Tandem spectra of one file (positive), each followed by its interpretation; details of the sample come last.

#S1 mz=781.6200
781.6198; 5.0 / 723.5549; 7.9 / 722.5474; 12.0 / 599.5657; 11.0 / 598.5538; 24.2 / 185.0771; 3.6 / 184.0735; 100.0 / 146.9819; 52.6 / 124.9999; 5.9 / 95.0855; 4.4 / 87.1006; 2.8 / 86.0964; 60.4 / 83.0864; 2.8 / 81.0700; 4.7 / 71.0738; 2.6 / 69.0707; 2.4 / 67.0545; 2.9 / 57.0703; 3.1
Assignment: Best ion formula, uncertain: C43H87N2NaO6P+. RT 5.4 min.
Peak assignments: 81.0700 C6H9+; 86.0964 C5H12N+; 95.0855 C7H11+; 146.9819 C2H5NaO4P+; 722.5474 C40H78NNaO6P+ loss of C3H9N; 781.6198 C43H87N2NaO6P+ precursor

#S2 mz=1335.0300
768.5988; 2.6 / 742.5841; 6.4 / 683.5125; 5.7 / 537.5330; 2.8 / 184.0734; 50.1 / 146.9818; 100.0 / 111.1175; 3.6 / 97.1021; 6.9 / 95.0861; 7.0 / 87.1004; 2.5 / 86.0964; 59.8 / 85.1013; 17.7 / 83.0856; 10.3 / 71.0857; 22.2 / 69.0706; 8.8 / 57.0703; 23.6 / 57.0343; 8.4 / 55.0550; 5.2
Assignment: Low-mass fragments fit 97.1021 C7H13+, 95.0861 C7H11+, 86.0964 C5H12N+, 85.1013 C6H13+, 83.0856 C6H11+, 71.0857 C5H11+, 69.0706 C5H9+, 57.0703 C4H9+, 57.0343 C3H5O+, 55.0550 C4H7+. No formula scored well. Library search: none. RT 5.8 min.

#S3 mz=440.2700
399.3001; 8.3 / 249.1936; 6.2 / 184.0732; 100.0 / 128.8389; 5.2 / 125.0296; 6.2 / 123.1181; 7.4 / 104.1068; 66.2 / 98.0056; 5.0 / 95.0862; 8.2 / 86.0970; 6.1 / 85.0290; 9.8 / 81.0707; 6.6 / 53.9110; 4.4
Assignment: Low-mass fragments fit 104.1068 C5H14NO+, 95.0862 C7H11+, 86.0970 C5H12N+, 85.0290 C4H5O2+, 81.0707 C6H9+. Often a marker: 104.1068 (choline); isomers are possible. No formula scored well. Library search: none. RT 4.3 min.

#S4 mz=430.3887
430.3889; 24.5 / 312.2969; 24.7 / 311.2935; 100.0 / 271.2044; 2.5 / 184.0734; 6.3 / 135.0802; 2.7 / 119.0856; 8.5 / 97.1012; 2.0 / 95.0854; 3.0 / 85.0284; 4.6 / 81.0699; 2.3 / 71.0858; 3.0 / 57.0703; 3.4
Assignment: [M]+ of C25H52NO4; a weak lead is bis(2-hydroxyethyl)-methyl-(2-octadecanoyloxyethyl)azanium, CCCCCCCCCCCCCCCCCC(=O)OCC[N+](C)(CCO)CCO or something close to it. RT 5.3 min.
Chance of each structure: bis(2-hydroxyethyl)-methyl-(2-octadecanoyloxyethyl)azanium, CCCCCCCCCCCCCCCCCC(=O)OCC[N+](C)(CCO)CCO as [M]+ 0.59; 2-(2-prop-2-enoxyethoxy)ethyl octadecanoate, C=CCOCCOCCOC(=O)CCCCCCCCCCCCCCCCC as [M+NH4]+ 0.04; 2-[2-[2-(methylamino)ethoxy]ethoxy]ethyl octadecanoate, CCCCCCCCCCCCCCCCCC(=O)OCCOCCOCCNC as [M+H]+ 0.03; something else 0.34
Peak assignments: 85.0284 C4H5O2+; 119.0856 C9H11+; 311.2935 C20H39O2+ loss of C5H13NO2; 430.3889 C25H52NO4+ precursor

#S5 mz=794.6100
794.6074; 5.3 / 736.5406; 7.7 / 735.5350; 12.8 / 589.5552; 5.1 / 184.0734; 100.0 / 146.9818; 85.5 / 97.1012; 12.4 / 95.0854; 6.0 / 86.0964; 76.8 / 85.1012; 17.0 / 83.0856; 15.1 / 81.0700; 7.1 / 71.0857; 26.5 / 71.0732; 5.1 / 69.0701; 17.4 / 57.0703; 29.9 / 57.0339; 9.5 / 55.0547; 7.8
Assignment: Ion C46H85NO7P+, likely [M+H]+ of C46H84NO7P; structure open. Likely class: Glycerophospholipids. A better scan would help confirm this. RT 5.7 min.
Peak assignments: 55.0547 C4H7+; 57.0339 C3H5O+; 57.0703 C4H9+; 69.0701 C5H9+; 71.0857 C5H11+; 81.0700 C6H9+; 83.0856 C6H11+; 85.1012 C6H13+; 86.0964 C5H12N+; 95.0854 C7H11+; 97.1012 C7H13+; 184.0734 C5H15NO4P+; 589.5552 C39H73O3+; 735.5350 C43H76O7P+ loss of C3H9N; 794.6074 C46H85NO7P+ precursor

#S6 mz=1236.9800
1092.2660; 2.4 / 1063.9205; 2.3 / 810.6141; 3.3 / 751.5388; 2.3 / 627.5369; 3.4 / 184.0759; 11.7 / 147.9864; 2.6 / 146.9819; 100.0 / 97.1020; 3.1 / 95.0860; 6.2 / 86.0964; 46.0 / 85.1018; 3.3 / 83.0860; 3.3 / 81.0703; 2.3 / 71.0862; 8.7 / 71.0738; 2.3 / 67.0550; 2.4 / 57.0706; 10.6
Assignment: Low-mass fragments fit 95.0860 C7H11+, 86.0964 C5H12N+, 71.0862 C5H11+, 57.0706 C4H9+. No formula scored well. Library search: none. RT 5.8 min.

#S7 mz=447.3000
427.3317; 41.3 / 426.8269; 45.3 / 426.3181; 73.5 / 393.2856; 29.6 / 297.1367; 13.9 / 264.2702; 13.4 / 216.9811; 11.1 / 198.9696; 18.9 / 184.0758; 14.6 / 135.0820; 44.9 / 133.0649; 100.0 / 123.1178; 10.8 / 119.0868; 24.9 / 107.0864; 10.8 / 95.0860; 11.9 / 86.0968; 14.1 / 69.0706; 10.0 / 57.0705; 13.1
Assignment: Low-mass fragments fit 123.1178 C9H15+, 107.0864 C8H11+, 95.0860 C7H11+, 86.0968 C5H12N+, 69.0706 C5H9+, 57.0705 C4H9+. No formula scored well. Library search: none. RT 4.7 min.

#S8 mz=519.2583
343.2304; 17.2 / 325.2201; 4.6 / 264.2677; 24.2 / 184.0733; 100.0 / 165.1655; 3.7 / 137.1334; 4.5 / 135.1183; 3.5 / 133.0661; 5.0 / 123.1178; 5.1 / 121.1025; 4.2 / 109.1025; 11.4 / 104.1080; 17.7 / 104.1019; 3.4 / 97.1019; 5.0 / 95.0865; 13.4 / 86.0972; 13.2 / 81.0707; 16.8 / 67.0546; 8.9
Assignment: Low-mass fragments fit 123.1178 C9H15+, 95.0865 C7H11+, 86.0972 C5H12N+, 81.0707 C6H9+, 67.0546 C5H7+. No formula scored well. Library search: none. RT 4.6 min.

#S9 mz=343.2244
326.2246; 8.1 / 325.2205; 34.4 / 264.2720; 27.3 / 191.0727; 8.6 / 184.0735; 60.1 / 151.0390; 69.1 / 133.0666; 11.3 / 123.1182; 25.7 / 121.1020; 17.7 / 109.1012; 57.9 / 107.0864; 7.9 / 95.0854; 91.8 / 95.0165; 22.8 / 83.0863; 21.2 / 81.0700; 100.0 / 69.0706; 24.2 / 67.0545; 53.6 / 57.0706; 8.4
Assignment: Low-mass fragments fit 121.1020 C9H13+, 109.1012 C8H13+, 107.0864 C8H11+, 95.0854 C7H11+, 83.0863 C6H11+, 81.0700 C6H9+, 69.0706 C5H9+, 67.0545 C5H7+, 57.0706 C4H9+. No formula scored well. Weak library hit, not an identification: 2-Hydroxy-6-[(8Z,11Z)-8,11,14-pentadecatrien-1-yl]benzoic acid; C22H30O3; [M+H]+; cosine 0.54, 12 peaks. RT 5.1 min.

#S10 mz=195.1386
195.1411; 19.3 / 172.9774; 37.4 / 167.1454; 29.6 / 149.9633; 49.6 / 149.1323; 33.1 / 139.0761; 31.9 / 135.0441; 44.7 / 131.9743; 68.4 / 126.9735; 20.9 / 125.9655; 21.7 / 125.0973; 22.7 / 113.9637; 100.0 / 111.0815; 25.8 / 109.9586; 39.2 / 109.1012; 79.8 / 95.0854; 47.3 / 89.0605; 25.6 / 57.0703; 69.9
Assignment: The ion is C12H19O2+. A better scan would help confirm this. RT 4.5 min.

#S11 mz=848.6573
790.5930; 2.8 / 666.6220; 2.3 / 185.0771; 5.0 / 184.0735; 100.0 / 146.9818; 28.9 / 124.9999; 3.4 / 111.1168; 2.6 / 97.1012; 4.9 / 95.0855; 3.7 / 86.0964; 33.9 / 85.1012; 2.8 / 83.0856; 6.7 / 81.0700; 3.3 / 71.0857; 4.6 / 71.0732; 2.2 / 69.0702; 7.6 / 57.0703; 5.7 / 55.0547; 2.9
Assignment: Ion C50H91NO7P+, likely [M+H]+ of C50H90NO7P; structure open. RT 5.9 min.
Peak assignments: 57.0703 C4H9+; 69.0702 C5H9+; 71.0857 C5H11+; 83.0856 C6H11+; 86.0964 C5H12N+; 97.1012 C7H13+; 184.0735 C5H15NO4P+

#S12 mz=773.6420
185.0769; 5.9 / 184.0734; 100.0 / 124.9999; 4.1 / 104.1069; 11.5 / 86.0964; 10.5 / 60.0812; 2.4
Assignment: Low-mass fragments fit 104.1069 C5H14NO+, 86.0964 C5H12N+. No formula scored well. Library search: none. RT 5.1 min.

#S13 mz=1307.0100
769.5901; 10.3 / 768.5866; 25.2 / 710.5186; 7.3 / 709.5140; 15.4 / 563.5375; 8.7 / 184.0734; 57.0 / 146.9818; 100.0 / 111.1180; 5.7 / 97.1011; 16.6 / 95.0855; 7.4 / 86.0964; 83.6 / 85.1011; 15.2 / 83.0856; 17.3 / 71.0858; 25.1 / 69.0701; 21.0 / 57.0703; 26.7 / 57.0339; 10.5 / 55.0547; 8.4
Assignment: Low-mass fragments fit 97.1011 C7H13+, 95.0855 C7H11+, 86.0964 C5H12N+, 85.1011 C6H13+, 83.0856 C6H11+, 71.0858 C5H11+, 69.0701 C5H9+, 57.0703 C4H9+, 57.0339 C3H5O+, 55.0547 C4H7+. No formula scored well. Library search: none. RT 5.7 min.

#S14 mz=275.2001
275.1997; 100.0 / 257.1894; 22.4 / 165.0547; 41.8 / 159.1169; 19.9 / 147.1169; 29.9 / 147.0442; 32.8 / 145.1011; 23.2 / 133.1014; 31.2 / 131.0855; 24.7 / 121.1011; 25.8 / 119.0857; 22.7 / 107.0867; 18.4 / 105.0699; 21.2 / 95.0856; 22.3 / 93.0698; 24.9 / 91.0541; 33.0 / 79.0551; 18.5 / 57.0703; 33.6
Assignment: The ion is C18H27O2+. RT 5.0 min.
Peak assignments: 57.0703 C4H9+; 79.0551 C6H7+ loss of C12H20O2; 91.0541 C7H7+ loss of C11H20O2; 93.0698 C7H9+ loss of C11H18O2; 95.0856 C7H11+ loss of C11H16O2; 105.0699 C8H9+ loss of C10H18O2; 119.0857 C9H11+ loss of C9H16O2; 121.1011 C9H13+ loss of C9H14O2; 131.0855 C10H11+ loss of C8H16O2; 133.1014 C10H13+ loss of C8H14O2; 145.1011 C11H13+ loss of C7H14O2; 147.0442 C9H7O2+ loss of C9H20; 147.1169 C11H15+ loss of C7H12O2; 159.1169 C12H15+ loss of C6H12O2; 257.1894 C18H25O+ loss of H2O; 275.1997 C18H27O2+ precursor

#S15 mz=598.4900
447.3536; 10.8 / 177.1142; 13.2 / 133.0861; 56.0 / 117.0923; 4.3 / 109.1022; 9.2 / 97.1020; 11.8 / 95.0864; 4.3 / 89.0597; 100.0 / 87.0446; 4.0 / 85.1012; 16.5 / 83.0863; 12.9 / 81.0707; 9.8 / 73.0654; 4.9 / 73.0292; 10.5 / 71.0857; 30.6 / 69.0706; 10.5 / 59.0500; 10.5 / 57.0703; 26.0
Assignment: [M+NH4]+ of C31H64O9; a weak lead is CCCCCCCCCCCCCCCOCCOCCOCCOCCOCCOCCOCCOCCO or something close to it. Likely class: Organooxygen compounds. RT 5.7 min.
Chance of each structure for C31H64O9 [M+NH4]+: CCCCCCCCCCCCCCCOCCOCCOCCOCCOCCOCCOCCOCCO 0.63; something else 0.37
Peak assignments: 57.0703 C4H9+; 59.0500 C3H7O+; 69.0706 C5H9+; 71.0857 C5H11+; 73.0292 C3H5O2+; 73.0654 C4H9O+; 81.0707 C6H9+; 83.0863 C6H11+; 85.1012 C6H13+; 87.0446 C4H7O2+; 95.0864 C7H11+; 97.1020 C7H13+

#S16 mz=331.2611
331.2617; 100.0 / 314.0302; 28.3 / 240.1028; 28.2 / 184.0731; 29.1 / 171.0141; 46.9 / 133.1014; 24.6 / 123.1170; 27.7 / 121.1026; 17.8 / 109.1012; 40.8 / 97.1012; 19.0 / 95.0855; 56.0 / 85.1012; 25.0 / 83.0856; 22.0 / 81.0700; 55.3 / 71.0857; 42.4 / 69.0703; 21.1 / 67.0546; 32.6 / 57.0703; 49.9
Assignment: Low-mass fragments fit 123.1170 C9H15+, 109.1012 C8H13+, 97.1012 C7H13+, 95.0855 C7H11+, 85.1012 C6H13+, 83.0856 C6H11+, 81.0700 C6H9+, 71.0857 C5H11+, 69.0703 C5H9+, 67.0546 C5H7+, 57.0703 C4H9+. No formula scored well. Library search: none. RT 5.4 min.

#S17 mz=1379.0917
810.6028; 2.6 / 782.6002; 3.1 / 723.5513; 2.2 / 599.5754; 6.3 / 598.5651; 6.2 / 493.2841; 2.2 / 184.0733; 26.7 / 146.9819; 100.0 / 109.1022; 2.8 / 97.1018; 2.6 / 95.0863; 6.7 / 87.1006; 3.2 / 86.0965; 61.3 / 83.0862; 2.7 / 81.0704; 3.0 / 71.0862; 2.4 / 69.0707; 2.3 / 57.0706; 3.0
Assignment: Low-mass fragments fit 95.0863 C7H11+, 86.0965 C5H12N+. No formula scored well. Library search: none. RT 5.9 min.

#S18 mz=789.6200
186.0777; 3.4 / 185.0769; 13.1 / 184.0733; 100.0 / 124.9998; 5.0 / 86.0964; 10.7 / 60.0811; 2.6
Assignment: Tentatively the lipid PC 36:1 (C44H86NO8P, [M+H]+). The selected precursor is its M+1 isotope peak. RT 5.2 min.

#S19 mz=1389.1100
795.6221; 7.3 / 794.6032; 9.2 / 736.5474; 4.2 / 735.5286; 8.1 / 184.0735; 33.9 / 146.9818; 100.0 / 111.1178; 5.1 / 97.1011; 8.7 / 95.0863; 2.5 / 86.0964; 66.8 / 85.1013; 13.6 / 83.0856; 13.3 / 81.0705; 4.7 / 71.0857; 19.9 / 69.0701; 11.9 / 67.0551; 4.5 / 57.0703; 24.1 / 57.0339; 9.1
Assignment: Low-mass fragments fit 111.1178 C8H15+, 97.1011 C7H13+, 86.0964 C5H12N+, 85.1013 C6H13+, 83.0856 C6H11+, 71.0857 C5H11+, 69.0701 C5H9+, 57.0703 C4H9+, 57.0339 C3H5O+. No formula scored well. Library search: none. RT 5.8 min.

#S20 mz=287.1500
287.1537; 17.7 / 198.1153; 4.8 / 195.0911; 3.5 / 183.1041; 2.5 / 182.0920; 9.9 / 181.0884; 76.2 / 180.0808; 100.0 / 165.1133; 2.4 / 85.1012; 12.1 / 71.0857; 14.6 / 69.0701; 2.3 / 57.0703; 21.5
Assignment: Formula candidates: C15H19N4O2+, score 0.90. Top candidate: [M+H]+ of C15H18N4O2. Assuming C15H19N4O2+: assigned ions: 180.0808 C13H10N+, 85.1012 C6H13+, 71.0857 C5H11+, 57.0703 C4H9+. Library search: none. RT 5.4 min.

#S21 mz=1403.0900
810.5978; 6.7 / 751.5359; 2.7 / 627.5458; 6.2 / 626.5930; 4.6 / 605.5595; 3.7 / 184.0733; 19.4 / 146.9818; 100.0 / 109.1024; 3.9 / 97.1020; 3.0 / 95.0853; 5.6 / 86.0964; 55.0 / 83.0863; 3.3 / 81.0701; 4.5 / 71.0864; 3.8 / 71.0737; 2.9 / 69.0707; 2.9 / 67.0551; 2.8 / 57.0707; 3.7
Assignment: Low-mass fragments fit 95.0853 C7H11+, 86.0964 C5H12N+. No formula scored well. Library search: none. RT 5.8 min.

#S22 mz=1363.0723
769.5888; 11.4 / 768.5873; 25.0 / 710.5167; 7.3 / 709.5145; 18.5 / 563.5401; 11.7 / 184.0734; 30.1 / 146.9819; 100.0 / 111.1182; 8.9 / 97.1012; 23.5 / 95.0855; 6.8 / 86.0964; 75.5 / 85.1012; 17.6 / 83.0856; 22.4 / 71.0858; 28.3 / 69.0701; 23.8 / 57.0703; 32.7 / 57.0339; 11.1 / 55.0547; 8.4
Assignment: Low-mass fragments fit 97.1012 C7H13+, 95.0855 C7H11+, 86.0964 C5H12N+, 85.1012 C6H13+, 83.0856 C6H11+, 71.0858 C5H11+, 69.0701 C5H9+, 57.0703 C4H9+, 57.0339 C3H5O+, 55.0547 C4H7+. No formula scored well. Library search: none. RT 5.8 min.

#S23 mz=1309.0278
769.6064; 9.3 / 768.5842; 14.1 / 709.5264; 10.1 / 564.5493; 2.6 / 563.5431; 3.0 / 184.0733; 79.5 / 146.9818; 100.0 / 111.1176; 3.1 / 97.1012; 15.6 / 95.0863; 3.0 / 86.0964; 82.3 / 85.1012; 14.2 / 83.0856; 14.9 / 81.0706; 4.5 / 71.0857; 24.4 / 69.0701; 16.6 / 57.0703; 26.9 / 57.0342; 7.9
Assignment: Low-mass fragments fit 97.1012 C7H13+, 86.0964 C5H12N+, 85.1012 C6H13+, 83.0856 C6H11+, 71.0857 C5H11+, 69.0701 C5H9+, 57.0703 C4H9+, 57.0342 C3H5O+. No formula scored well. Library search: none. RT 5.8 min.

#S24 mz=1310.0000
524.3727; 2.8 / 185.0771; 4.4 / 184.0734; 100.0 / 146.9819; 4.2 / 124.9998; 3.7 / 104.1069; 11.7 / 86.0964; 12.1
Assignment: Low-mass fragments fit 104.1069 C5H14NO+, 86.0964 C5H12N+. No formula scored well. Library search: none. RT 5.4 min.

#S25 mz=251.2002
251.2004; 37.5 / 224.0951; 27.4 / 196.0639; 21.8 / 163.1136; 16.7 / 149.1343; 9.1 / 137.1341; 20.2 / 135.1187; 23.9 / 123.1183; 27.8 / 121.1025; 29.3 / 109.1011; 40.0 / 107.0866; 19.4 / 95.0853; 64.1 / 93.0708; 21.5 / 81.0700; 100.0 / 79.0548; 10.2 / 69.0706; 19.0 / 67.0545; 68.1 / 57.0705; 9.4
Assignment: The ion is C16H27O2+. A better scan would help confirm this. RT 5.8 min.
Peak assignments: 57.0705 C4H9+ loss of C12H18O2; 67.0545 C5H7+ loss of C11H20O2; 69.0706 C5H9+ loss of C11H18O2; 79.0548 C6H7+ loss of C10H20O2; 81.0700 C6H9+ loss of C10H18O2; 93.0708 C7H9+ loss of C9H18O2; 95.0853 C7H11+ loss of C9H16O2; 109.1011 C8H13+ loss of C8H14O2; 251.2004 C16H27O2+ precursor

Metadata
Organism or sample type: Homo sapiens
Acquired on: Q Exactive
Study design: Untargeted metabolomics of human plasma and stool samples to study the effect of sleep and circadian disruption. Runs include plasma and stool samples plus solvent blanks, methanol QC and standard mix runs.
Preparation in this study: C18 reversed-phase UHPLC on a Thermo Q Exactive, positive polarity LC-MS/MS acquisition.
Method: C18 RP-UHPLC, positive mode, Q Exactive
Material: blood plasma
Dataset: ONR HumanStudy
Keywords: Sleep
MassIVE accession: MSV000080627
